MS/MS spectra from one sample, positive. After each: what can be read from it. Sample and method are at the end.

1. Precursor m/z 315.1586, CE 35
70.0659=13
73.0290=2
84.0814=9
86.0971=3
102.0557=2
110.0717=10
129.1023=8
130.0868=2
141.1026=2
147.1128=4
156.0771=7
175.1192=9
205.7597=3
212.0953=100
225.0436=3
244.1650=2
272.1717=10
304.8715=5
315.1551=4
Small ions: 156.0771 C6H10N3O2+, 129.1023 C6H13N2O+, 110.0717 C5H8N3+, 84.0814 C5H10N+, 70.0659 C4H8N+. tR 9.5 min.

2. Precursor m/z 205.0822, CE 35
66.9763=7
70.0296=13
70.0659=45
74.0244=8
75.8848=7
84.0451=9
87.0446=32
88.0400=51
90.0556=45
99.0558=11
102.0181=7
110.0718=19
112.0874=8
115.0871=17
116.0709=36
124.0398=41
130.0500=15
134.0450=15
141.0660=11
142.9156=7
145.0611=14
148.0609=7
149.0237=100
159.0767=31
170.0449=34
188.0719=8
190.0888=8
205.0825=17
Ion C7H13N2O5+, likely [M+H]+ of C7H12N2O5; structure open. Confidence 0.97. tR 9.6 min.
Peak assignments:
- 70.0296: C3H4NO+
- 70.0659: C4H8N+
- 74.0244: C2H4NO2+
- 84.0451: C4H6NO+
- 87.0446: C4H7O2+
- 88.0400: C3H6NO2+
- 90.0556: C3H8NO2+
- 99.0558: C4H7N2O+
- 102.0181: C3H4NO3+
- 115.0871: C5H11N2O+ (C2H2O4 lost)
- 116.0709: C5H10NO2+ (C2H3NO3 lost)
- 124.0398: C6H6NO2+ (CH7NO3 lost)
- 130.0500: C5H8NO3+ (C2H5NO2 lost)
- 134.0450: C4H8NO4+ (C3H5NO lost)
- 141.0660: C6H9N2O2+ (CH2O2 + H2O lost)
- 145.0611: C5H9N2O3+ (C2H4O2 lost)
- 148.0609: C5H10NO4+ (C2H3NO lost)
- 159.0767: C6H11N2O3+ (CH2O2 lost)
- 170.0449: C7H8NO4+ (H2O + NH3 lost)
- 205.0825: C7H13N2O5+ (precursor)
Candidates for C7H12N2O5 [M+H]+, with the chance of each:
- aspartylalanine, CC(NC(=O)C(N)CC(=O)O)C(=O)O: 11%
- beta-aspartyl-alanine, CC(NC(=O)CC(N)C(=O)O)C(=O)O: 4%
- none of these: 85%

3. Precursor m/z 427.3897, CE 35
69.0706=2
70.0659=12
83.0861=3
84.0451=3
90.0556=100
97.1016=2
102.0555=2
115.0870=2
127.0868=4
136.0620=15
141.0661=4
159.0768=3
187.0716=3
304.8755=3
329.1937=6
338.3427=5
Tentatively the lipid FA 22:1 amide of alanine (C25H47NO3, [M+NH4]+). Confidence 0.53. tR 9.5 min.
Peak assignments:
- 70.0659: C4H8N+
- 90.0556: C3H8NO2+
- 127.0868: C6H11N2O+
- 338.3427: C22H44NO+ (C3H7NO2 lost)

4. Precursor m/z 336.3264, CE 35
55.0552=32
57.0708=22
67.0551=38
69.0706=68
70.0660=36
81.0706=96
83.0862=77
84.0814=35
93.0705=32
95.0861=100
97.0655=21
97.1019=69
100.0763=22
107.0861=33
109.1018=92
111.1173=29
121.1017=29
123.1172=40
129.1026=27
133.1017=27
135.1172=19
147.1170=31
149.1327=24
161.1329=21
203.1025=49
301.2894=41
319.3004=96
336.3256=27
Tentatively the lipid FA 22:2 amide (C22H41NO, [M+H]+). Confidence 0.90. tR 9.6 min.
Peak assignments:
- 55.0552: C4H7+
- 57.0708: C4H9+
- 67.0551: C5H7+
- 69.0706: C5H9+
- 70.0660: C4H8N+
- 81.0706: C6H9+
- 83.0862: C6H11+
- 84.0814: C5H10N+
- 93.0705: C7H9+
- 95.0861: C7H11+
- 97.0655: C6H9O+
- 97.1019: C7H13+
- 100.0763: C5H10NO+
- 107.0861: C8H11+
- 109.1018: C8H13+
- 111.1173: C8H15+
- 121.1017: C9H13+
- 123.1172: C9H15+
- 133.1017: C10H13+
- 135.1172: C10H15+
- 147.1170: C11H15+
- 149.1327: C11H17+
- 161.1329: C12H17+
- 301.2894: C22H37+ (H2O + NH3 lost)
- 319.3004: C22H39O+ (NH3 lost)
- 336.3256: C22H42NO+ (precursor)

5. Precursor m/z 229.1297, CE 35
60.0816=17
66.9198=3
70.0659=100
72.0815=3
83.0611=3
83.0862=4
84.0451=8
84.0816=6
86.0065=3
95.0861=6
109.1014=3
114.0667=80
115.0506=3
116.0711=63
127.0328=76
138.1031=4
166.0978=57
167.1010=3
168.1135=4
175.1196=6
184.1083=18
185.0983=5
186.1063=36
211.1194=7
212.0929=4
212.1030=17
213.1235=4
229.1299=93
Tentatively CC1NC(=NCCCC(N)C(=O)O)N=C1O (C9H16N4O3, [M+H]+). Confidence 0.67. tR 9.6 min.
Peak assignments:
- 60.0816: C3H10N+
- 70.0659: C4H8N+
- 84.0451: C4H6NO+
- 84.0816: C5H10N+
- 95.0861: C7H11+
- 114.0667: C4H8N3O+
- 116.0711: C5H10NO2+
- 138.1031: C7H12N3+ (C2H5NO3 lost)
- 166.0978: C8H12N3O+ (CH5NO2 lost)
- 175.1196: C6H15N4O2+ (C3H2O lost)
- 184.1083: C8H14N3O2+ (CH3NO lost)
- 211.1194: C9H15N4O2+ (H2O lost)
- 212.1030: C9H14N3O3+ (NH3 lost)
- 229.1299: C9H17N4O3+ (precursor)
Candidates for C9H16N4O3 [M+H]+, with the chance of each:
- CC1NC(=NCCCC(N)C(=O)O)N=C1O: 67%
- CC1N=C(NC(CCCN)C(=O)O)NC1=O: 4%
- CC1C(=O)NC(=N)N1CCCC(N)C(=O)O: 4%
- none of these: 25%

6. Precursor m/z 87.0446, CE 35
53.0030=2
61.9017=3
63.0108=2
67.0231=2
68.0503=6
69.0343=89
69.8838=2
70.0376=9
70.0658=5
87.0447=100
Tentative composition C4H7O2+. Confidence 0.83. tR 9.6 min.
Peak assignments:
- 69.0343: C4H5O+ (H2O lost)
- 87.0447: C4H7O2+ (precursor)

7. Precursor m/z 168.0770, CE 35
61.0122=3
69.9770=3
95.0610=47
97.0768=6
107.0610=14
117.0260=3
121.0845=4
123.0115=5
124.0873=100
Likely Spinacine, O=C(O)C1Cc2[nH]cnc2CN1 (C7H9N3O2, [M+H]+). Confidence 0.75. tR 9.5 min.
Peak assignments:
- 95.0610: C5H7N2+ (C2H3NO2 lost)
- 97.0768: C5H9N2+ (C2HNO2 lost)
- 107.0610: C6H7N2+ (CH3NO2 lost)
- 124.0873: C6H10N3+ (CO2 lost)
Candidates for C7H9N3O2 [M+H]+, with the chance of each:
- Spinacine, O=C(O)C1Cc2[nH]cnc2CN1: 75%
- none of these: 25%

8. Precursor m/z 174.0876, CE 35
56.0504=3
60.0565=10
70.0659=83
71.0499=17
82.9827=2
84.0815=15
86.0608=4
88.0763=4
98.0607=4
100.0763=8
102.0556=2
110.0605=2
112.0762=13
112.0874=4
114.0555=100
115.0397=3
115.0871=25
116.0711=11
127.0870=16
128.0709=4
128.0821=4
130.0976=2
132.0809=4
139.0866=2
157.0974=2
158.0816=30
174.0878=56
Ion C6H12N3O3+, likely [M+H]+ of C6H11N3O3; structure open. Class: Carboxylic acids and derivatives. Confidence 0.76. tR 9.6 min.
Peak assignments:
- 70.0659: C4H8N+
- 71.0499: C4H7O+
- 84.0815: C5H10N+ (CH2N2O3 lost)
- 86.0608: C4H8NO+ (C2H4N2O2 lost)
- 100.0763: C5H10NO+ (CH2N2O2 lost)
- 114.0555: C5H8NO2+ (CH4N2O lost)
- 115.0871: C5H11N2O+ (CHNO2 lost)
- 116.0711: C5H10NO2+ (CH2N2O lost)
- 128.0821: C5H10N3O+ (CH2O2 lost)
- 174.0878: C6H12N3O3+ (precursor)
Candidates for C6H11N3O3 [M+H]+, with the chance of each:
- 2-oxoarginine, N=C(N)NCCCC(=O)C(=O)O: 50%
- none of these: 50%

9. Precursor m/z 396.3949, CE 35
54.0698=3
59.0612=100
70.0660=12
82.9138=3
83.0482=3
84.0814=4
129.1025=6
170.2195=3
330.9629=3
Tentative composition C24H50N3O+. Another ion of the same compound would help confirm this. Confidence 0.64. tR 9.6 min.
Peak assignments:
- 59.0612: C2H7N2+
- 70.0660: C4H8N+
- 84.0814: C5H10N+
- 129.1025: C6H13N2O+

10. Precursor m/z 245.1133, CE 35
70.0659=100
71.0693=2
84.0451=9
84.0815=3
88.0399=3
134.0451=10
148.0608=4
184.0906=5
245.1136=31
Tentatively Prolylglutamic acid, O=C(O)CCC(NC(=O)C1CCCN1)C(=O)O or a related isomer (C10H16N2O5, [M+H]+). Confidence 0.53. tR 9.6 min.
Peak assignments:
- 70.0659: C4H8N+
- 84.0451: C4H6NO+
- 134.0451: C4H8NO4+
- 245.1136: C10H17N2O5+ (precursor)
Candidates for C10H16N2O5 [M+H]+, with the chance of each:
- Prolylglutamic acid, O=C(O)CCC(NC(=O)C1CCCN1)C(=O)O: 53%
- none of these: 47%

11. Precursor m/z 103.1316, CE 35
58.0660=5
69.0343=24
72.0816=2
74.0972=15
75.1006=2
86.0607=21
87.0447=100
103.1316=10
Unassigned. tR 9.5 min.

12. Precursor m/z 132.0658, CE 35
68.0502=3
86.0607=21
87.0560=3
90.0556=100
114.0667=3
Likely N-acetylalanine, CC(=O)NC(C)C(=O)O (C5H9NO3, [M+H]+). Class: Carboxylic acids and derivatives. Confidence 0.74. The spectrum may be mixed. tR 9.5 min.
Peak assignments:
- 86.0607: C4H8NO+ (CH2O2 lost)
- 90.0556: C3H8NO2+ (C2H2O lost)
Candidates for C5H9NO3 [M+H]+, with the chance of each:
- N-acetylalanine, CC(=O)NC(C)C(=O)O: 74%
- none of these: 26%

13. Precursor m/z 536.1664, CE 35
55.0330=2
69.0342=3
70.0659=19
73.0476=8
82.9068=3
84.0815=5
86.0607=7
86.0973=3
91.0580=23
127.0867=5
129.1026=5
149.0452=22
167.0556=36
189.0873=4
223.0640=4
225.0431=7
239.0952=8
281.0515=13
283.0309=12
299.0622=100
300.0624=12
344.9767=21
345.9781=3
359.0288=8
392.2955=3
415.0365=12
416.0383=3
Small ions: 149.0452 C5H9O5+, 129.1026 C6H13N2O+, 86.0607 C4H8NO+, 70.0659 C4H8N+. Possible markers: 70.0659 (proline immonium). tR 9.6 min.

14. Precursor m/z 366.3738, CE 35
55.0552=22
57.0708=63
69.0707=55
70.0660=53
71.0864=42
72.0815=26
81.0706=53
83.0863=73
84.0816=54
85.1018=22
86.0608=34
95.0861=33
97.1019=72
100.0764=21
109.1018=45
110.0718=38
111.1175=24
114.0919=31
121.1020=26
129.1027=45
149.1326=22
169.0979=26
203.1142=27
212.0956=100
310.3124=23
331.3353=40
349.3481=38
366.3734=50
Tentative composition C24H48NO+. Confidence 0.60. tR 9.5 min.
Peak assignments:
- 55.0552: C4H7+
- 57.0708: C4H9+
- 69.0707: C5H9+
- 70.0660: C4H8N+
- 71.0864: C5H11+
- 72.0815: C4H10N+
- 81.0706: C6H9+
- 83.0863: C6H11+
- 84.0816: C5H10N+
- 85.1018: C6H13+
- 86.0608: C4H8NO+
- 95.0861: C7H11+
- 97.1019: C7H13+
- 100.0764: C5H10NO+
- 109.1018: C8H13+
- 111.1175: C8H15+
- 114.0919: C6H12NO+
- 121.1020: C9H13+
- 149.1326: C11H17+
- 310.3124: C20H40NO+ (C4H8 lost)
- 349.3481: C24H45O+ (NH3 lost)
- 366.3734: C24H48NO+ (precursor)

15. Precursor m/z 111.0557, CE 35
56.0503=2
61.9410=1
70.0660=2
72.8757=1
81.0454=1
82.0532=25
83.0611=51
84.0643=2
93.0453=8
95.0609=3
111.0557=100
Likely Imidazole-4-acetaldehyde, O=CCc1c[nH]cn1 (C5H6N2O, [M+H]+). Class: Azoles. Confidence 0.80. tR 9.5 min.
Peak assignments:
- 83.0611: C4H7N2+ (CO lost)
- 93.0453: C5H5N2+ (H2O lost)
- 111.0557: C5H7N2O+ (precursor)
Candidates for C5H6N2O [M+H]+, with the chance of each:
- Imidazole-4-acetaldehyde, O=CCc1c[nH]cn1: 80%
- none of these: 20%

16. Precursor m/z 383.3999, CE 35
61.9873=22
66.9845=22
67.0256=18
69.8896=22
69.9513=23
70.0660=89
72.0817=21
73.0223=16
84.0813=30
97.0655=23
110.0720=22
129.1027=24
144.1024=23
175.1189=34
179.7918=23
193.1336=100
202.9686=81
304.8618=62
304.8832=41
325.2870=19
Small ions: 144.1024 C7H14NO2+, 129.1027 C6H13N2O+, 110.0720 C5H8N3+, 97.0655 C6H9O+, 84.0813 C5H10N+, 70.0660 C4H8N+. Possible markers: 110.0720 (histidine immonium), 84.0813 (lysine or pipecolate immonium), 70.0660 (proline immonium). tR 9.6 min.

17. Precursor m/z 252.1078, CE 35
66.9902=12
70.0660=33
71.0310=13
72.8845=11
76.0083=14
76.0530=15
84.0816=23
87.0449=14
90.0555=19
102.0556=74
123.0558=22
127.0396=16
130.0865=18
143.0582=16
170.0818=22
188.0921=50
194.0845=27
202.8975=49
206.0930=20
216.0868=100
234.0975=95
Tentative composition C9H18NO7+. Confidence 0.83. tR 9.5 min.
Peak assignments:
- 70.0660: C4H8N+
- 84.0816: C5H10N+
- 87.0449: C4H7O2+
- 90.0555: C3H8NO2+
- 102.0556: C4H8NO2+
- 127.0396: C6H7O3+
- 130.0865: C6H12NO2+
- 170.0818: C8H12NO3+ (CH6O4 lost)
- 188.0921: C8H14NO4+ (CH2O2 + H2O lost)
- 216.0868: C9H14NO5+ (2 H2O lost)
- 234.0975: C9H16NO6+ (H2O lost)
Candidates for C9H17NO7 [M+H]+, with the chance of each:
- N-(1-deoxy-fructopyranos-1-yl)-alanine betaine, CC(NCC1(O)OCC(O)C(O)C1O)C(=O)O: 35%
- N-(1-Deoxy-1-fructosyl)alanine, CC(NCC1(O)OC(CO)C(O)C1O)C(=O)O: 10%
- O=C(NCCO)C1OC(CO)C(O)C(O)C1O: 5%
- none of these: 50%

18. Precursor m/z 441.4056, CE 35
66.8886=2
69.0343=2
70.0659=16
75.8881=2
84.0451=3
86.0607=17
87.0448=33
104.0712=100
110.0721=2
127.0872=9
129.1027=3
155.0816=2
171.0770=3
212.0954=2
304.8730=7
Tentative composition C26H53N2O3+. Confidence 0.66. tR 9.6 min.
Peak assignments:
- 70.0659: C4H8N+
- 86.0607: C4H8NO+
- 87.0448: C4H7O2+
- 104.0712: C4H10NO2+
- 127.0872: C6H11N2O+

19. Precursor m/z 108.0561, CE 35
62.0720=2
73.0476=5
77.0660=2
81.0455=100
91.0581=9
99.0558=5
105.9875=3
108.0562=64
Ion C5H6N3+, likely [M+H]+ of C5H5N3; structure open. Confidence 0.83. tR 9.6 min.
Peak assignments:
- 81.0455: C4H5N2+ (HCN lost)
- 108.0562: C5H6N3+ (precursor)
Candidates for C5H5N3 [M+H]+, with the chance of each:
- 2-(1H-pyrazol-5-yl)acetonitrile, N#CCc1ccn[nH]1: 7%
- 2-(1H-imidazol-5-yl)acetonitrile, N#CCc1cnc[nH]1: 7%
- none of these: 86%

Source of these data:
Organism: Bacteroides thetaiotaomicron
Mass spectrometer: Thermo Q-Exactive HF
Material: microbial cells
Strain: ATCC 29148
Method: HILIC-HRMS
Treatment: 13C-labelled inulin tracer
Time: 24 h
Study: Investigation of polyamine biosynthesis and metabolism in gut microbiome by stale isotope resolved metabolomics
